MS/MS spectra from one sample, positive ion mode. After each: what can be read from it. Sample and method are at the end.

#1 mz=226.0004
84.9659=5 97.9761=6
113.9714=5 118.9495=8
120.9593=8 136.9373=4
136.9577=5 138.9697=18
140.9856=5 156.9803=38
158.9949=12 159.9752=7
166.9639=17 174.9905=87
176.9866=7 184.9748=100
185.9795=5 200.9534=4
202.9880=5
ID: Likely inorganic or metal-containing ion. Observed at 0.2 min.

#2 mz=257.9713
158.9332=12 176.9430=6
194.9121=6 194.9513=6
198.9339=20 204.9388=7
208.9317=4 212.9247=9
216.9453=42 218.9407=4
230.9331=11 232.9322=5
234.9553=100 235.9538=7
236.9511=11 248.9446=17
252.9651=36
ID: Likely inorganic or metal-containing ion. Observed at 0.1 min.

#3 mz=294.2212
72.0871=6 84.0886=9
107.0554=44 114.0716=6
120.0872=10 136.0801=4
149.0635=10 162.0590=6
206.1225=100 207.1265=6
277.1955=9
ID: Best ion formula, uncertain: C16H28N3O2+. This scan alone may not settle the call. Much of the strong signal is not assigned to this ion. Observed at 0.9 min.

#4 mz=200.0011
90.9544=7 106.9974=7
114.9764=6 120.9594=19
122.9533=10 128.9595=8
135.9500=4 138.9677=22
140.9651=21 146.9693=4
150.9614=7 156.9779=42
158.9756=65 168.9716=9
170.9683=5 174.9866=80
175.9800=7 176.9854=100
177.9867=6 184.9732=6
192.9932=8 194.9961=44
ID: Likely inorganic or metal-containing ion. Observed at 0.1 min.

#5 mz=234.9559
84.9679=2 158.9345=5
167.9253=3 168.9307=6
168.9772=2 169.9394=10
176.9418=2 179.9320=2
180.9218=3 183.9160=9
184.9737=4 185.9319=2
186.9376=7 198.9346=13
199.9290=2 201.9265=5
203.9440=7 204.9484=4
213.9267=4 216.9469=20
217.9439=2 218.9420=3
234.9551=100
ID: Likely inorganic or metal-containing ion. Observed at 0.0 min.

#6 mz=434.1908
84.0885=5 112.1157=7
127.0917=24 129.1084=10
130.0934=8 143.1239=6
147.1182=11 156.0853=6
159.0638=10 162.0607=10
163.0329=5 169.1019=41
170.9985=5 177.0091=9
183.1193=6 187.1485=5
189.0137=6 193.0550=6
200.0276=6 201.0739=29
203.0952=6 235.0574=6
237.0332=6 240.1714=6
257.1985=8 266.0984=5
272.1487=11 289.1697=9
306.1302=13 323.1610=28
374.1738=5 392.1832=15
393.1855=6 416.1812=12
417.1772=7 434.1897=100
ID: C17H32N5O4S2+; most likely C17H31N5O4S2 as [M+H]+. No structure assigned. This scan alone may not settle the call. Observed at 0.6 min.
Peaks:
  147.1182 = C11H15+
  156.0853 = C8H14NS+
  162.0607 = C6H12NO2S+
  163.0329 = C8H7N2S+
  169.1019 = C13H13+
  170.9985 = C4H3N4O2S+
  183.1193 = C14H15+
  187.1485 = C14H19+
  201.0739 = C13H13S+
  237.0332 = C10H9N2O3S+ (C7H23N3OS lost)
  240.1714 = C12H22N3O2+ (C5H10N2O2S2 lost)
  257.1985 = C12H25N4O2+ (C5H7NO2S2 lost)
  323.1610 = C12H27N4O2S2+ (C5H5NO2 lost)
  392.1832 = C15H30N5O3S2+ (C2H2O lost)
  416.1812 = C17H30N5O3S2+ (H2O lost)
  434.1897 = precursor

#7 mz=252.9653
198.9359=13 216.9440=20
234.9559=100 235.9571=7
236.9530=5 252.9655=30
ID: Likely inorganic or metal-containing ion. Observed at 0.0 min.

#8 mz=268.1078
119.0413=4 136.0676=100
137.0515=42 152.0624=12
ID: Best ion formula, uncertain: C10H14N5O4+. This scan alone may not settle the call. Much of the strong signal is not assigned to this ion. Observed at 0.7 min.

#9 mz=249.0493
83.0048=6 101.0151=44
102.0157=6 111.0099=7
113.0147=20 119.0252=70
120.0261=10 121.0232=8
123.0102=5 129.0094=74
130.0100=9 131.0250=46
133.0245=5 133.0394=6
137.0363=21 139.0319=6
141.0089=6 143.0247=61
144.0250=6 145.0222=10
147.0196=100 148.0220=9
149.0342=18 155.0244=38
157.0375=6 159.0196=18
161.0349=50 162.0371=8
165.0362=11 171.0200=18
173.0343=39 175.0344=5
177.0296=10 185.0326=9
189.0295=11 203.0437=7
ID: Likely calcium adduct ion: CaC11H14N2Cl+. Observed at 0.3 min.

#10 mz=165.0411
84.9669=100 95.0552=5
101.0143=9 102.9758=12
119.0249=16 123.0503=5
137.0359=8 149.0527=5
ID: Best ion formula, uncertain: C5H9O6+. Another ion of the same compound would help confirm this. Much of the strong signal is not assigned to this ion. Observed at 0.4 min.

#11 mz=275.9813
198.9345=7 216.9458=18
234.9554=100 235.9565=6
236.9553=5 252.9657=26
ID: Likely inorganic or metal-containing ion. Observed at 0.2 min.

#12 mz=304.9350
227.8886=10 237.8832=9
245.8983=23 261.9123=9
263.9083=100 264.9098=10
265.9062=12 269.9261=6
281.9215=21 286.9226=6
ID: Likely inorganic or metal-containing ion. Observed at 0.1 min.

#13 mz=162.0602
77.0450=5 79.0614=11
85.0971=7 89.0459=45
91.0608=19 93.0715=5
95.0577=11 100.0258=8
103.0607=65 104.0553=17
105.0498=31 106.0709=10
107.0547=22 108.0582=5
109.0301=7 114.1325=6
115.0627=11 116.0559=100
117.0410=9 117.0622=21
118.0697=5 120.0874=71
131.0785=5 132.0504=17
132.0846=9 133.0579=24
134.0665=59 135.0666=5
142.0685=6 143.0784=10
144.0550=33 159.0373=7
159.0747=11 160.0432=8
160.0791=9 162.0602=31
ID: Best ion formula, uncertain: C6H12NO2S+. This scan alone may not settle the call. Observed at 0.8 min.

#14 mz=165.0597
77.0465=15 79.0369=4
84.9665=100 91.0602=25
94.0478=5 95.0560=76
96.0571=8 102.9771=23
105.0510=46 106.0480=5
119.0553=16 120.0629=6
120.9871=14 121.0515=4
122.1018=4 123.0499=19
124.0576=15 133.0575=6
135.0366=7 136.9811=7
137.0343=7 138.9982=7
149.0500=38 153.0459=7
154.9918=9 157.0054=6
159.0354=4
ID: Likely inorganic or metal-containing ion. This scan alone may not settle the call. Observed at 0.5 min.

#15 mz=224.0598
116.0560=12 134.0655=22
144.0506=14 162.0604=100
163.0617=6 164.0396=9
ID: Best ion formula, uncertain: C7H14NO5S+. Another ion of the same compound would help confirm this. Observed at 0.8 min.
Peaks:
  134.0655 = C5H12NOS+ (C2H2O4 lost)
  162.0604 = C6H12NO2S+ (CH2O3 lost)
  164.0396 = C5H10NO3S+ (C2H4O2 lost)

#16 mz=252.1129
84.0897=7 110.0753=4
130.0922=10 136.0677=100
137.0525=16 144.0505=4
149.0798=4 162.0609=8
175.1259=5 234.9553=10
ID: Best ion formula, uncertain: C10H14N5O3+. This scan alone may not settle the call. Much of the strong signal is not assigned to this ion. Observed at 0.8 min.

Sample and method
Sample origin: Mus musculus
Acquired on: impact
Preparation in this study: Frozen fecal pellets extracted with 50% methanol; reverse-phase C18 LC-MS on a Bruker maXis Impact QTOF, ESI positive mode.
This injection: latitude and longitude as deposited: 32.84 N, 117.26 W; method: LC-MS C18 positive ESI, maXis Impact; health: Chagas disease (infected); extract: 50% methanol; treatment: Trypanosoma cruzi infection (CL+Luc); material: feces; time: day 10 post-infection; infection phase: post
Tags: Chagas, fecal, Trypanosoma cruzi
